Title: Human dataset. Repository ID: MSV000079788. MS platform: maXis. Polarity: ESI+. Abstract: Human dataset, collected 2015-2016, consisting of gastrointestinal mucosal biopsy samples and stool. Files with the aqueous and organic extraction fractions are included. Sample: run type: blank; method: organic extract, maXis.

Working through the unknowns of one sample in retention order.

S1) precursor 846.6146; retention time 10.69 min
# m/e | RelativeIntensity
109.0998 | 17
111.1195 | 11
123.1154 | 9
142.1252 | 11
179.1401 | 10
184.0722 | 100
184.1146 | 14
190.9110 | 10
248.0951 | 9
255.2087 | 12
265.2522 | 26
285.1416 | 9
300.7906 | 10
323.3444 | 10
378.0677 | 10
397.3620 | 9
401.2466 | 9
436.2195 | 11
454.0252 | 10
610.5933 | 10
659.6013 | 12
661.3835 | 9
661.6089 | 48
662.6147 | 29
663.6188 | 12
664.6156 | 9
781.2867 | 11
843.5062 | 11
Tentatively the lipid PS 40:1 (C46H88NO10P, [M+H]+).
Annotated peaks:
  662.6147 C39H85NO4P+
  661.6089 C43H81O4+
  610.5933 C42H76NO+
  265.2522 C18H33O+
  255.2087 C19H27+
  184.0722 C5H15NO4P+
  123.1154 C9H15+
  109.0998 C8H13+

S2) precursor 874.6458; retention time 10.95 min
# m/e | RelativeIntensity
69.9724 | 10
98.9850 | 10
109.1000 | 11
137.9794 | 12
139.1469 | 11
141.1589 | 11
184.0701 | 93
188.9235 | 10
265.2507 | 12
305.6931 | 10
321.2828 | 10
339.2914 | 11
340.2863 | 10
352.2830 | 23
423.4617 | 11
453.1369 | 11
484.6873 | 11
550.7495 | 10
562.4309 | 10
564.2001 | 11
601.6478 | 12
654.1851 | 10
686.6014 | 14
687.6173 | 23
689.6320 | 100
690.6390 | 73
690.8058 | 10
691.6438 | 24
Likely the lipid PS 42:1 (C48H92NO10P, [M+H]+).
Annotated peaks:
  690.6390 C44H84NO4+
  686.6014 C44H80NO4+
  352.2830 C21H38NO3+
  340.2863 C20H38NO3+
  265.2507 C18H33O+
  139.1469 C10H19+
  109.1000 C8H13+
  98.9850 H4O4P+

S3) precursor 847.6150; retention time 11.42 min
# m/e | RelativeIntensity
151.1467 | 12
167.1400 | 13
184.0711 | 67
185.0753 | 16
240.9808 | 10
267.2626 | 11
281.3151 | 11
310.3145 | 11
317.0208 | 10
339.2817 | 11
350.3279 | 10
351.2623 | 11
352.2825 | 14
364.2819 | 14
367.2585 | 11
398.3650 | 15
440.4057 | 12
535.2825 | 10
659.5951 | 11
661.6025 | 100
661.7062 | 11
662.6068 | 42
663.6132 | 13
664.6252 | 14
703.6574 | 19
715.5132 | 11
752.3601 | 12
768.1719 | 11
Tentatively the lipid PS 40:1 (C46H88NO10P, [M+H]+). What was isolated is the M+1 isotope of that ion.

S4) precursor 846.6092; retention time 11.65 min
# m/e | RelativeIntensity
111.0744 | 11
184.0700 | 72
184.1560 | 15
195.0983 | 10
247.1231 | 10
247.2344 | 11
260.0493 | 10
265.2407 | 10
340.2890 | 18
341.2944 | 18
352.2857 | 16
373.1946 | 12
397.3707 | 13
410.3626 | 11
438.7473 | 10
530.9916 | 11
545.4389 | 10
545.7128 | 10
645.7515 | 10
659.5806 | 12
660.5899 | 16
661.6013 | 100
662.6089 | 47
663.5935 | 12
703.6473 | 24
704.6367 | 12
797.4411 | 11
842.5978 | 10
Unknown.

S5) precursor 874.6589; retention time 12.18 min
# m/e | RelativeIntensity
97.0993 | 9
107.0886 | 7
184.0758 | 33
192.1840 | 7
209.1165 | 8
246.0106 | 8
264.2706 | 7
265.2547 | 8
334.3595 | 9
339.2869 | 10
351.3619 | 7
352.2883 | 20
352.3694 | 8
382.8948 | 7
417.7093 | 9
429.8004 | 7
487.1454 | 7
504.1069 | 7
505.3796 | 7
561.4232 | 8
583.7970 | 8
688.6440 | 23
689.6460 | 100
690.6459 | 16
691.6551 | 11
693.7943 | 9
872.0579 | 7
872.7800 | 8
Tentative composition C48H93NO10P+. This scan alone may not settle the call.
Annotated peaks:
  690.6459 C41H89NO4P+
  689.6460 C45H85O4+
  561.4232 C31H62O6P+
  351.3619 C24H47O+
  339.2869 C21H39O3+
  209.1165 C12H17O3+
  184.0758 C12H10NO+

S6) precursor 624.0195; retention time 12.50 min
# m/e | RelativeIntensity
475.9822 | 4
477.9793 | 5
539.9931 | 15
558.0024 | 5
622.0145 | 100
Reads as inorganic or metal-containing ion.

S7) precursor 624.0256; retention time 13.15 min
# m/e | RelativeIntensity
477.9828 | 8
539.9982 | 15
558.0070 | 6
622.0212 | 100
Reads as inorganic or metal-containing ion. This scan alone may not settle the call.

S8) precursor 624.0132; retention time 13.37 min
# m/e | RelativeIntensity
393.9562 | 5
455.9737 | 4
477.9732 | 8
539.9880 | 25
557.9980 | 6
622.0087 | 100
Reads as inorganic or metal-containing ion.

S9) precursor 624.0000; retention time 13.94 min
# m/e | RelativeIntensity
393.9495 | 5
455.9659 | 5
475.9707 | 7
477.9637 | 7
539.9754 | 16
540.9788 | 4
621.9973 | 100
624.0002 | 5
Reads as inorganic or metal-containing ion.

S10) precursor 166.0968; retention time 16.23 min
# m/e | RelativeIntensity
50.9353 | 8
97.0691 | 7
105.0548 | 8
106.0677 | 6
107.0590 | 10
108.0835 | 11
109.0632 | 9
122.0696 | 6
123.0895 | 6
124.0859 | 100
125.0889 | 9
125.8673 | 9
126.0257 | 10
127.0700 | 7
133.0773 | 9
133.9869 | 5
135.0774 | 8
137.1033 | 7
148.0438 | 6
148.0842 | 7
Ion C8H12N3O+, likely [M+H]+ of C8H11N3O; structure open. This scan alone may not settle the call.
Annotated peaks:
  124.0859 C6H10N3+ loss of C2H2O
  122.0696 C6H8N3+ loss of C2H4O
  107.0590 C6H7N2+ loss of C2H5NO
Chance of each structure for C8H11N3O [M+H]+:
  N-(4,6-dimethylpyrimidin-2-yl)acetamide, CC(=O)Nc1nc(C)cc(C)n1, p=15%
  other, p=85%

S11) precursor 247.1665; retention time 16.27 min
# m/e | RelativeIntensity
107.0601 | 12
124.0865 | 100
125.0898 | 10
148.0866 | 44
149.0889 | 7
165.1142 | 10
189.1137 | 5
Tentative composition C12H19N6+.
Annotated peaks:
  189.1137 C10H13N4+ loss of C2H6N2
  165.1142 C8H13N4+ loss of C4H6N2
  148.0866 C8H10N3+ loss of C4H9N3
  124.0865 C6H10N3+
  107.0601 C6H7N2+

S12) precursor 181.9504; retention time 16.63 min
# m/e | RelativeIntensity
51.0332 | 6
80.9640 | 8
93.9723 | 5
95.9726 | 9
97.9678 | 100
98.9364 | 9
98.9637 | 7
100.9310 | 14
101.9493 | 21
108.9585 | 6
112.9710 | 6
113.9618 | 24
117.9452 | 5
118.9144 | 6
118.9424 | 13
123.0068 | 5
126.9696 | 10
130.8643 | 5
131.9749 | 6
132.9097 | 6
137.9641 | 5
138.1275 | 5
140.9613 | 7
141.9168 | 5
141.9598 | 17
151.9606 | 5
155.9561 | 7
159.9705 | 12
Reads as inorganic or metal-containing ion.
